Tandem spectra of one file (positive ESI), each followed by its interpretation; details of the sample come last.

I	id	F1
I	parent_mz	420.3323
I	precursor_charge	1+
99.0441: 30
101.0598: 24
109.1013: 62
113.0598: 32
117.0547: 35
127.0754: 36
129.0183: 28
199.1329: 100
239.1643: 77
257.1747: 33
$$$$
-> [M+NH4]+ of C22H42O6; a weak lead is Bis(2-butoxyethyl) decanedioate, CCCCOCCOC(=O)CCCCCCCCC(=O)OCCOCCCC or something close to it. A better scan would help confirm this. Retention 10.9 min.
Peak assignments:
  m/z 99.0441 C5H7O2+
  m/z 101.0598 C5H9O2+
  m/z 109.1013 C8H13+
  m/z 113.0598 C6H9O2+
  m/z 117.0547 C5H9O3+
  m/z 127.0754 C7H11O2+
  m/z 129.0183 C5H5O4+
  m/z 199.1329 C11H19O3+

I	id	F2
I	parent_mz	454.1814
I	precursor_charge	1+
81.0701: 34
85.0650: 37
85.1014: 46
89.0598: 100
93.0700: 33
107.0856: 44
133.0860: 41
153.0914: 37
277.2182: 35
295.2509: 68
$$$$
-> Fragments with one fitting formula: 153.0914 C9H13O2+, 133.0860 C6H13O3+, 107.0856 C8H11+, 93.0700 C7H9+, 89.0598 C4H9O2+, 85.1014 C6H13+, 85.0650 C5H9O+, 81.0701 C6H9+. Possible markers: 133.0860 (polyethylene glycol unit), 89.0598 (polyethylene glycol unit). Retention 10.8 min.

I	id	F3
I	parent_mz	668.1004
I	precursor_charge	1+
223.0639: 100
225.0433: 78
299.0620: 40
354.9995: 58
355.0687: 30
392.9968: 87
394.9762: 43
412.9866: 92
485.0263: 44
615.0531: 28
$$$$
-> Unknown. Retention 10.9 min.

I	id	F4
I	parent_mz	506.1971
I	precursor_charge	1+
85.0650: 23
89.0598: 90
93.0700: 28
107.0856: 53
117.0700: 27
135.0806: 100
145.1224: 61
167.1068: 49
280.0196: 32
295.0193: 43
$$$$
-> Fragments with one fitting formula: 167.1068 C10H15O2+, 145.1224 C8H17O2+, 135.0806 C9H11O+, 117.0700 C9H9+, 107.0856 C8H11+, 93.0700 C7H9+, 89.0598 C4H9O2+, 85.0650 C5H9O+. Possible markers: 89.0598 (polyethylene glycol unit). Retention 10.7 min.

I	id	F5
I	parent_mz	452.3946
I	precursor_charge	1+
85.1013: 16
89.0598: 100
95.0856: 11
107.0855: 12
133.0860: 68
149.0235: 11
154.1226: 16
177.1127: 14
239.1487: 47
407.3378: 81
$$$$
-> [M+NH4]+ of C24H50O6; a weak lead is CCCCCCCCCCCCCCOCCOCCOCCOCCOCCO or something close to it. Retention 11.0 min.
Peak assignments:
  m/z 85.1013 C6H13+
  m/z 95.0856 C7H11+
  m/z 107.0855 C8H11+
  m/z 154.1226 C9H16NO+
  m/z 239.1487 C10H23O6+
  m/z 407.3378 C22H47O6+ (loss of C2H7N)
Ranked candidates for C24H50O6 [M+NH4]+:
  CCCCCCCCCCCCCCOCCOCCOCCOCCOCCO 27%
  not listed 73%

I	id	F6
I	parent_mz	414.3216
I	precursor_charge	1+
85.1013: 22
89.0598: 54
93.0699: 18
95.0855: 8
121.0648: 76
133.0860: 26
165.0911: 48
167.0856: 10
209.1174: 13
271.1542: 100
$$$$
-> Likely formula C23H40O5 ([M+NH4]+, ion C23H44NO5+). Retention 10.8 min.
Peak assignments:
  m/z 85.1013 C6H13+
  m/z 93.0699 C7H9+
  m/z 95.0855 C7H11+
  m/z 121.0648 C8H9O+
  m/z 165.0911 C10H13O2+
  m/z 167.0856 C13H11+
  m/z 209.1174 C12H17O3+
  m/z 271.1542 C14H23O5+
Ranked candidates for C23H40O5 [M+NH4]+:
  CCCCCCC(C)(C)c1ccc(OCCOCCOCCOCCO)cc1 30%
  not listed 70%

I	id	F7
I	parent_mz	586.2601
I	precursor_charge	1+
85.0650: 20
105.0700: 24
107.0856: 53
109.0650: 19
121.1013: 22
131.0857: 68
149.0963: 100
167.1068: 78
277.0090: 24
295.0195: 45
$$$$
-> Fragments with one fitting formula: 167.1068 C10H15O2+, 149.0963 C10H13O+, 131.0857 C10H11+, 121.1013 C9H13+, 109.0650 C7H9O+, 107.0856 C8H11+, 105.0700 C8H9+, 85.0650 C5H9O+. Retention 11.0 min.

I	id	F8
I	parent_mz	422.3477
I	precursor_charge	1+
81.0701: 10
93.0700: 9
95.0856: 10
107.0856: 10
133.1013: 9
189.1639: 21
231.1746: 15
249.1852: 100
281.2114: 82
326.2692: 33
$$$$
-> Tentative composition C22H48NO6+. A better scan would help confirm this. Some main peaks are unassigned, so the spectrum may be mixed. Retention 10.8 min.

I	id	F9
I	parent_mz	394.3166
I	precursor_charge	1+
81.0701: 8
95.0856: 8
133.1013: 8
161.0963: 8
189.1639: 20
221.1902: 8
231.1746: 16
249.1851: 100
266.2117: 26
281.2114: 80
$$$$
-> Tentative composition C20H44NO6+. A better scan would help confirm this. Some main peaks are unassigned, so the spectrum may be mixed. Retention 10.8 min.

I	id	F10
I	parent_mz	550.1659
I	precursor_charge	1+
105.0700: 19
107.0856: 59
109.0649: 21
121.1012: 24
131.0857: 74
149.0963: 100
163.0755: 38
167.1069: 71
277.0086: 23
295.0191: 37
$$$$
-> Fragments with one fitting formula: 167.1069 C10H15O2+, 149.0963 C10H13O+, 131.0857 C10H11+, 121.1012 C9H13+, 109.0649 C7H9O+, 107.0856 C8H11+, 105.0700 C8H9+. Retention 10.9 min.

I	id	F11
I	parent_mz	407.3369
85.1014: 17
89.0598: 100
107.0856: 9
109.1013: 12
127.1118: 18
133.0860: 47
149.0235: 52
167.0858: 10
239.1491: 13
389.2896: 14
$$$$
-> [M+H]+ of C22H46O6; a weak lead is Laureth-5, CCCCCCCCCCCCOCCOCCOCCOCCOCCO or something close to it. Likely class: Organooxygen compounds. Retention 11.0 min.
Peak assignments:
  m/z 85.1014 C6H13+
  m/z 107.0856 C8H11+
  m/z 109.1013 C8H13+
  m/z 127.1118 C8H15O+
  m/z 239.1491 C10H23O6+
Ranked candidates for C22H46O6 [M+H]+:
  Laureth-5, CCCCCCCCCCCCOCCOCCOCCOCCOCCO 27%
  CCCCCCCCC(C)CCOCCOCCOCCOCCOCCO 4%
  not listed 69%

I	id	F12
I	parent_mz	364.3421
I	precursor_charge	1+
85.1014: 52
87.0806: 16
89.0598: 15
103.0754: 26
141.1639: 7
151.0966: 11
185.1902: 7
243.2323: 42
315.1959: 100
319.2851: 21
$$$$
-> Tentative composition C20H46NO4+. A better scan would help confirm this. Retention 10.9 min.

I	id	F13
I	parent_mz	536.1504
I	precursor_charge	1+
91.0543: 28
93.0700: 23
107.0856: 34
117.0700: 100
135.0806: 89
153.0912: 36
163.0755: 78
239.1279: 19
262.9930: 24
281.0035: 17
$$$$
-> Fragments with one fitting formula: 153.0912 C9H13O2+, 135.0806 C9H11O+, 117.0700 C9H9+, 107.0856 C8H11+, 93.0700 C7H9+, 91.0543 C7H7+. Possible markers: 91.0543 (benzyl or tropylium). Candidate ion formulas, none certain: C19H32NNaO13P+ 0.17. Retention 10.8 min.

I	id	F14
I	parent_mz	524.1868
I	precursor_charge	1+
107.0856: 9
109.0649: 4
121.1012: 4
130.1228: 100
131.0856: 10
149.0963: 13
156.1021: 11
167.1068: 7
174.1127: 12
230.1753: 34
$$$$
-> Fragments with one fitting formula: 174.1127 C8H16NO3+, 167.1068 C10H15O2+, 156.1021 C8H14NO2+, 149.0963 C10H13O+, 131.0856 C10H11+, 130.1228 C7H16NO+, 107.0856 C8H11+. Candidate ion formulas, none certain: C35H26NO4+ 0.09. Retention 11.0 min.

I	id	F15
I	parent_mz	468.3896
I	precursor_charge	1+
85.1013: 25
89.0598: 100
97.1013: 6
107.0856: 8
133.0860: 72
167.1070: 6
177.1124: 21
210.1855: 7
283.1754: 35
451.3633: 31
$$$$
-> Likely formula C24H50O7 ([M+NH4]+, ion C24H54NO7+). Likely class: Organooxygen compounds. Retention 10.7 min.
Peak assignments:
  m/z 85.1013 C6H13+
  m/z 97.1013 C7H13+
  m/z 107.0856 C8H11+
  m/z 167.1070 C10H15O2+
  m/z 210.1855 C13H24NO+
  m/z 283.1754 C12H27O7+
  m/z 451.3633 C24H51O7+ (loss of NH3)
Ranked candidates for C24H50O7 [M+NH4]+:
  Hexaethylene glycol monododecyl ether, CCCCCCCCCCCCOCCOCCOCCOCCOCCOCCO 38%
  CCCCCCCCCCC(C)OCCOCCOCCOCCOCCOCCO (in silico) 5%
  not listed 57%

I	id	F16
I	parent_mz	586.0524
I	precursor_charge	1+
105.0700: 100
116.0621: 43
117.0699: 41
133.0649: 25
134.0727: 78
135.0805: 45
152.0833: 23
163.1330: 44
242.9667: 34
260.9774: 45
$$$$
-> Fragments with one fitting formula: 163.1330 C8H19O3+, 135.0805 C9H11O+, 117.0699 C9H9+, 105.0700 C8H9+. Retention 10.8 min.

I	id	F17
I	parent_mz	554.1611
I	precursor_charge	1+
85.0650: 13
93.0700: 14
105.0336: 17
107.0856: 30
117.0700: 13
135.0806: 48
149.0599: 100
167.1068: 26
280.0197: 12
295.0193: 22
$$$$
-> Fragments with one fitting formula: 167.1068 C10H15O2+, 135.0806 C9H11O+, 117.0700 C9H9+, 107.0856 C8H11+, 93.0700 C7H9+, 85.0650 C5H9O+. Candidate ion formulas, none certain: C19H34NNaO14P+ 0.11. Retention 10.7 min.

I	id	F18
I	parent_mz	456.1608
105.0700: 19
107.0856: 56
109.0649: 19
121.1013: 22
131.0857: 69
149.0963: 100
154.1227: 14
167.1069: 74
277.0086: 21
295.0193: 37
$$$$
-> Fragments with one fitting formula: 167.1069 C10H15O2+, 154.1227 C9H16NO+, 149.0963 C10H13O+, 131.0857 C10H11+, 121.1013 C9H13+, 109.0649 C7H9O+, 107.0856 C8H11+, 105.0700 C8H9+. Candidate ion formulas, none certain: C28H23FNO4+ 0.18; C19H26N3O10+ 0.16. Retention 10.7 min.

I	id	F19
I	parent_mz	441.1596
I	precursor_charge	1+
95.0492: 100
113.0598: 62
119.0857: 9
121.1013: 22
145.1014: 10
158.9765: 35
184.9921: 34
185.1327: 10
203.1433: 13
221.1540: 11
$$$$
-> Fragments with one fitting formula: 145.1014 C11H13+, 121.1013 C9H13+, 119.0857 C9H11+, 113.0598 C6H9O2+, 95.0492 C6H7O+. Candidate ion formulas, none certain: C23H31Cl2O4+ 0.11. Retention 10.9 min.

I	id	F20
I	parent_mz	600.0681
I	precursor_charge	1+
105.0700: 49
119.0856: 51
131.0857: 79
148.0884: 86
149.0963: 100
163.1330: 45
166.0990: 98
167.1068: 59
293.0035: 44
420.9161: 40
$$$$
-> Fragments with one fitting formula: 167.1068 C10H15O2+, 163.1330 C8H19O3+, 149.0963 C10H13O+, 131.0857 C10H11+, 119.0856 C9H11+, 105.0700 C8H9+. Retention 10.8 min.

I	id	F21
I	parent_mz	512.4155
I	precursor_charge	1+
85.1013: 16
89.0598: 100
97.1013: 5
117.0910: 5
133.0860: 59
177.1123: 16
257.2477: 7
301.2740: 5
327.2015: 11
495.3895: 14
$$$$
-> [M+NH4]+ of C26H54O8; probably Dodecylheptaglycol, CCCCCCCCCCCCOCCOCCOCCOCCOCCOCCOCCO or a near isomer. Likely class: Organooxygen compounds. Retention 11.0 min.
Peak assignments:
  m/z 85.1013 C6H13+
  m/z 89.0598 C4H9O2+
  m/z 97.1013 C7H13+
  m/z 117.0910 C6H13O2+
  m/z 133.0860 C6H13O3+
  m/z 177.1123 C8H17O4+
  m/z 257.2477 C16H33O2+
  m/z 327.2015 C14H31O8+
  m/z 495.3895 C26H55O8+ (loss of NH3)
Ranked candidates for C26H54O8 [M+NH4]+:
  Dodecylheptaglycol, CCCCCCCCCCCCOCCOCCOCCOCCOCCOCCOCCO 70%
  not listed 30%

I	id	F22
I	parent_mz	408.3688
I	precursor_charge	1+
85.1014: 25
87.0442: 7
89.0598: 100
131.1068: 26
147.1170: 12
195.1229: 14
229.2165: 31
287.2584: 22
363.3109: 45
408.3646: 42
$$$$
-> Tentative composition C22H50NO5+. Retention 10.9 min.
Peak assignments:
  m/z 85.1014 C6H13+
  m/z 87.0442 C4H7O2+
  m/z 131.1068 C7H15O2+
  m/z 147.1170 C11H15+
  m/z 195.1229 C8H19O5+
  m/z 363.3109 C20H43O5+ (loss of C2H7N)
  m/z 408.3646 precursor
Ranked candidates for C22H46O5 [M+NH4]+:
  1-[2-[2-[2-(2-ethoxyethoxy)ethoxy]ethoxy]ethoxy]dodecane, CCCCCCCCCCCCOCCOCCOCCOCCOCC 9%
  2-[2-[2-(2-tetradecoxyethoxy)ethoxy]ethoxy]ethanol, CCCCCCCCCCCCCCOCCOCCOCCOCCO 5%
  not listed 86%

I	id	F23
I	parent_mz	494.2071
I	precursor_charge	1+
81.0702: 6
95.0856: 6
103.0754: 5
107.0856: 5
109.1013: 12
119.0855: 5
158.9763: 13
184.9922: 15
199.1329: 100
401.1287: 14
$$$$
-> Likely formula C23H34Cl2O6 ([M+NH4]+, ion C23H38Cl2NO6+). Retention 11.0 min.
Peak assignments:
  m/z 81.0702 C6H9+
  m/z 95.0856 C7H11+
  m/z 103.0754 C5H11O2+
  m/z 107.0856 C8H11+
  m/z 109.1013 C8H13+
  m/z 119.0855 C9H11+
  m/z 158.9763 C7H5Cl2+
  m/z 184.9922 C9H7Cl2+
  m/z 199.1329 C11H19O3+
  m/z 401.1287 C20H27Cl2O4+ (loss of C3H11NO2)

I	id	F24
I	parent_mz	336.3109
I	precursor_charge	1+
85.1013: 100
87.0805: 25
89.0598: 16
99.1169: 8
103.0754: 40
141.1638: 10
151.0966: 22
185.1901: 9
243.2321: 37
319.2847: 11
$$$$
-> [M+NH4]+ of C18H38O4; a weak lead is Triethylene Glycol Monododecyl Ether, CCCCCCCCCCCCOCCOCCOCCO or something close to it. Likely class: Organooxygen compounds. Retention 10.9 min.
Peak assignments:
  m/z 85.1013 C6H13+
  m/z 87.0805 C5H11O+
  m/z 99.1169 C7H15+
  m/z 103.0754 C5H11O2+
  m/z 141.1638 C10H21+
  m/z 151.0966 C6H15O4+
  m/z 243.2321 C15H31O2+ (loss of C3H11NO2)
  m/z 319.2847 C18H39O4+ (loss of NH3)

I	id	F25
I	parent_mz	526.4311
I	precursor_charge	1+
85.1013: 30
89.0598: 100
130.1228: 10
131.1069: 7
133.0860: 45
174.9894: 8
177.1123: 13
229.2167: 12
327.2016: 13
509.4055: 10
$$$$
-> Likely formula C27H56O8 ([M+NH4]+, ion C27H60NO8+). Likely class: Organooxygen compounds. Retention 11.0 min.
Peak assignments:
  m/z 85.1013 C6H13+
  m/z 131.1069 C7H15O2+
  m/z 229.2167 C14H29O2+
  m/z 327.2016 C14H31O8+
  m/z 509.4055 C27H57O8+ (loss of NH3)
Ranked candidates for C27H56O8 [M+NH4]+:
  CCCCCCCCCCCCCOCCOCCOCCOCCOCCOCCOCCO 19%
  CCCCCCCCCCCC(C)OCCOCCOCCOCCOCCOCCOCCO (in silico) 10%
  not listed 71%

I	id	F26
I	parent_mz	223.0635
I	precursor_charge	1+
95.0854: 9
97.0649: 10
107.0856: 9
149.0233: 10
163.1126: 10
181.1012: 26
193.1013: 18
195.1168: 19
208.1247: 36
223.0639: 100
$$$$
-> Fragments with one fitting formula: 107.0856 C8H11+, 97.0649 C6H9O+, 95.0854 C7H11+. Retention 11.0 min.

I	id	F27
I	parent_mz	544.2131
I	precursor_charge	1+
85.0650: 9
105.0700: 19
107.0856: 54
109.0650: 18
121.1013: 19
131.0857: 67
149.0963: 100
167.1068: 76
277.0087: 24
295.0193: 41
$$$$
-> Fragments with one fitting formula: 167.1068 C10H15O2+, 149.0963 C10H13O+, 131.0857 C10H11+, 121.1013 C9H13+, 109.0650 C7H9O+, 107.0856 C8H11+, 105.0700 C8H9+, 85.0650 C5H9O+. Candidate ion formulas, none certain: C25H39NO8PS+ 0.11. Retention 11.0 min.

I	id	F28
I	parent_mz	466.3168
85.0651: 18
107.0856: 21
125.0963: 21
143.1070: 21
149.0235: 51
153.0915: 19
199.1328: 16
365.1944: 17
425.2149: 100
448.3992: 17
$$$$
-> Tentative composition C26H44NO6+. Retention 10.9 min.
Peak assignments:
  m/z 85.0651 C5H9O+
  m/z 107.0856 C8H11+
  m/z 125.0963 C8H13O+
  m/z 143.1070 C8H15O2+
  m/z 149.0235 C8H5O3+
  m/z 153.0915 C9H13O2+
  m/z 199.1328 C11H19O3+

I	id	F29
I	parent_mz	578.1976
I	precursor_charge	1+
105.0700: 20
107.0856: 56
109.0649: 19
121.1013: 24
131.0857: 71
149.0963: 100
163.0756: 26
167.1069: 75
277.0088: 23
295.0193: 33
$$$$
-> Fragments with one fitting formula: 167.1069 C10H15O2+, 149.0963 C10H13O+, 131.0857 C10H11+, 121.1013 C9H13+, 109.0649 C7H9O+, 107.0856 C8H11+, 105.0700 C8H9+. Candidate ion formulas, none certain: C22H38NNaO13P+ 0.25. Retention 10.8 min.

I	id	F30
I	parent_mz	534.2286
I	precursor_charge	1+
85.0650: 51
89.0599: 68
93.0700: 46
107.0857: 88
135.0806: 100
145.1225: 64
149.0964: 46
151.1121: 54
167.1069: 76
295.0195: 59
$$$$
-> Fragments with one fitting formula: 167.1069 C10H15O2+, 151.1121 C10H15O+, 149.0964 C10H13O+, 145.1225 C8H17O2+, 135.0806 C9H11O+, 107.0857 C8H11+, 93.0700 C7H9+, 89.0599 C4H9O2+, 85.0650 C5H9O+. Possible markers: 89.0599 (polyethylene glycol unit). Retention 10.8 min.

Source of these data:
Source given for the study: environmental samples
Mass spectrometer: Q Exactive
Study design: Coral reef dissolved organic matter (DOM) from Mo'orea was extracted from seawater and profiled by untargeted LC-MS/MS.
Method: Q Exactive LC-MS/MS, PPL extract
Setting: coral reef, Mo'orea
Material: seawater DOM (PPL extract)
Title: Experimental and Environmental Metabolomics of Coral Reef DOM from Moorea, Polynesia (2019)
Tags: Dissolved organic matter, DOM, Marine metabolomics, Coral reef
